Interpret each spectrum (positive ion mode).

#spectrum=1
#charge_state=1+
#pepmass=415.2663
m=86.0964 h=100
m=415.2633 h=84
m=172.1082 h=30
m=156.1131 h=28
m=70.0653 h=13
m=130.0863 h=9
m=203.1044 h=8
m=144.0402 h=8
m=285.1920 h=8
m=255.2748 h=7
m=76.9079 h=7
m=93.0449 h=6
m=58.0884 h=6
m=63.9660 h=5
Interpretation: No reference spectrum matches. No formula scored well. Fragments with one fitting formula: 172.1082 C7H14N3O2+, 156.1131 C7H14N3O+, 130.0863 C6H12NO2+, 93.0449 C5H5N2+, 86.0964 C5H12N+, 70.0653 C4H8N+. Possible markers: 86.0964 (leucine or isoleucine immonium). Retention 2.4 min.

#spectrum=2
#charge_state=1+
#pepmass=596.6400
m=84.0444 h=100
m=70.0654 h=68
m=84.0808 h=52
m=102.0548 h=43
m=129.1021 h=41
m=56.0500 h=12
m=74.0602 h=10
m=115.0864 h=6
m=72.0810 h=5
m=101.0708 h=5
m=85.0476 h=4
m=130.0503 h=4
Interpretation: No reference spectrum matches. No formula scored well. Fragments with one fitting formula: 129.1021 C6H13N2O+, 115.0864 C5H11N2O+, 102.0548 C4H8NO2+, 84.0808 C5H10N+, 84.0444 C4H6NO+, 74.0602 C3H8NO+, 72.0810 C4H10N+, 70.0654 C4H8N+, 56.0500 C3H6N+. Possible markers: 84.0808 (lysine or pipecolate immonium), 84.0444 (glutamate or glutamine fragment), 70.0654 (proline immonium). Retention 3.0 min.

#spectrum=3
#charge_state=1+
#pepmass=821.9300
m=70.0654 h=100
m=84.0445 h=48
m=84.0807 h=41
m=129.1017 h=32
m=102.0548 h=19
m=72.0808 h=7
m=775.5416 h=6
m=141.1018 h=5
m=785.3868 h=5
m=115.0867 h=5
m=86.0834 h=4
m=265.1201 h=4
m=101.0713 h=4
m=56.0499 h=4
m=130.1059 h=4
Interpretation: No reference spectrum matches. No formula scored well. Fragments with one fitting formula: 141.1018 C7H13N2O+, 129.1017 C6H13N2O+, 102.0548 C4H8NO2+, 84.0807 C5H10N+, 84.0445 C4H6NO+, 72.0808 C4H10N+, 70.0654 C4H8N+. Possible markers: 84.0807 (lysine or pipecolate immonium), 84.0445 (glutamate or glutamine fragment), 70.0654 (proline immonium). Retention 3.4 min.

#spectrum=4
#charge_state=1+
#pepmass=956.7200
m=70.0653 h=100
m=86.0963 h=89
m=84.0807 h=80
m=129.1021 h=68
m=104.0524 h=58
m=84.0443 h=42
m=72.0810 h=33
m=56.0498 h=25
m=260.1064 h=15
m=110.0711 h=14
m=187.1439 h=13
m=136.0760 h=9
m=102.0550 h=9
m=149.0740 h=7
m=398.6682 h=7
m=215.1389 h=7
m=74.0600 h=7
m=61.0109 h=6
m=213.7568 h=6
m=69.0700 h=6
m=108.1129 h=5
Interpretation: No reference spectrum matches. No formula scored well. Fragments with one fitting formula: 136.0760 C8H10NO+, 129.1021 C6H13N2O+, 110.0711 C5H8N3+, 102.0550 C4H8NO2+, 86.0963 C5H12N+, 84.0807 C5H10N+, 84.0443 C4H6NO+, 74.0600 C3H8NO+, 72.0810 C4H10N+, 70.0653 C4H8N+, 69.0700 C5H9+, 56.0498 C3H6N+. Possible markers: 86.0963 (leucine or isoleucine immonium), 84.0807 (lysine or pipecolate immonium), 84.0443 (glutamate or glutamine fragment). Retention 3.7 min.

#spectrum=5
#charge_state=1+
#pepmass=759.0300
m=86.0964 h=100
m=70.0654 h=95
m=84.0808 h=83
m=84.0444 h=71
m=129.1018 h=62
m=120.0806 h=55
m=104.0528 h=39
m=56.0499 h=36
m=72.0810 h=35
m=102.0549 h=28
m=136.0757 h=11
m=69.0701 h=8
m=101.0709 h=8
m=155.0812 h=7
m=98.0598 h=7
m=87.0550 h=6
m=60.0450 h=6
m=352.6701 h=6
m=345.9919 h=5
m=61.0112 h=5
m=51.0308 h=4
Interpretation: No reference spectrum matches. No formula scored well. Fragments with one fitting formula: 155.0812 C7H11N2O2+, 136.0757 C8H10NO+, 129.1018 C6H13N2O+, 120.0806 C8H10N+, 102.0549 C4H8NO2+, 101.0709 C4H9N2O+, 98.0598 C5H8NO+, 87.0550 C3H7N2O+, 86.0964 C5H12N+, 84.0808 C5H10N+, 84.0444 C4H6NO+, 72.0810 C4H10N+, 70.0654 C4H8N+, 69.0701 C5H9+, 56.0499 C3H6N+. Possible markers: 120.0806 (phenylalanine immonium), 86.0964 (leucine or isoleucine immonium), 84.0808 (lysine or pipecolate immonium). Retention 4.2 min.

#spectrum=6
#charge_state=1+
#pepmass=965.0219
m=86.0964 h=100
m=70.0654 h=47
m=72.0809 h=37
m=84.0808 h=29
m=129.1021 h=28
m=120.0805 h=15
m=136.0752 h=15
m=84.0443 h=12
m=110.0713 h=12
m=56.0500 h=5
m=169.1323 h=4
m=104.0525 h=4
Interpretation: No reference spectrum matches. No formula scored well. Fragments with one fitting formula: 136.0752 C8H10NO+, 129.1021 C6H13N2O+, 120.0805 C8H10N+, 110.0713 C5H8N3+, 86.0964 C5H12N+, 84.0808 C5H10N+, 84.0443 C4H6NO+, 72.0809 C4H10N+, 70.0654 C4H8N+, 56.0500 C3H6N+. Possible markers: 86.0964 (leucine or isoleucine immonium), 84.0808 (lysine or pipecolate immonium), 70.0654 (proline immonium). Retention 5.5 min.

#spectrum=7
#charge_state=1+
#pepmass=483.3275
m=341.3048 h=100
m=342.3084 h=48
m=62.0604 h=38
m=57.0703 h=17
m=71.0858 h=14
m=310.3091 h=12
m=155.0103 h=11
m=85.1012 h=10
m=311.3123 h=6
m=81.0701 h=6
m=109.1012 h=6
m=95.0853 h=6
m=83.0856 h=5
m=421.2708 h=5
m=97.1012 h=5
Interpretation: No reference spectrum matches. No formula scored well. Fragments with one fitting formula: 109.1012 C8H13+, 95.0853 C7H11+, 85.1012 C6H13+, 81.0701 C6H9+, 71.0858 C5H11+, 62.0604 C2H8NO+, 57.0703 C4H9+. Retention 6.8 min.

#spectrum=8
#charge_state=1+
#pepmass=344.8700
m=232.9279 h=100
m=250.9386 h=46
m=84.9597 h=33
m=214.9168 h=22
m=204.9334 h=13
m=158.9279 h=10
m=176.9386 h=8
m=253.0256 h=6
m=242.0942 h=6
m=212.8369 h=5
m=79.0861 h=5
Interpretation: Likely inorganic or metal-containing ion. Retention 12.0 min.

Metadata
Organism or sample type: Mus musculus
MS platform: Q Exactive
Preparation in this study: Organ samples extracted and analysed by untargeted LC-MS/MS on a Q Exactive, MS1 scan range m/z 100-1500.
Sex: female
Dataset: ABX 3D Mouse Plates 22-28
Accession: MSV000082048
